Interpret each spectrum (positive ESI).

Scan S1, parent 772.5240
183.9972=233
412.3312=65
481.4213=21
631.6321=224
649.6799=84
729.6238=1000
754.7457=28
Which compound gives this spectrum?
Tentative composition C43H76NNaO7P+. This scan alone may not settle the call. Much of the strong signal is not assigned to this ion. Observed at 56.2 min.

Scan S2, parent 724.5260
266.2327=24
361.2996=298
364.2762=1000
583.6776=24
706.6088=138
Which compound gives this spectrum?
Composition C41H75NO7P+; not identified further. Likely class: Glycerophospholipids. This scan alone may not settle the call. Observed at 56.1 min.

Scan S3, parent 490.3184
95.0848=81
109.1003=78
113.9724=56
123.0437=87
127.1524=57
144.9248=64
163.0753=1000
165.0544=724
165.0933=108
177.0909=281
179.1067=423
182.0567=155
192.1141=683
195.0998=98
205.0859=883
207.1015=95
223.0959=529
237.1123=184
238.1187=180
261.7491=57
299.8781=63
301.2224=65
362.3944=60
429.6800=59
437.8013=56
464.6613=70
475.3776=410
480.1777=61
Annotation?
Small ions: 109.1003 C8H13+, 95.0848 C7H11+. No formula scored well. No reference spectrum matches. Observed at 56.0 min.

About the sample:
Organism or sample type: Papio anubis
Acquired on: LTQ Orbitrap Velos (Thermo Scientific)
Material: fetal cardiac tissue
Title: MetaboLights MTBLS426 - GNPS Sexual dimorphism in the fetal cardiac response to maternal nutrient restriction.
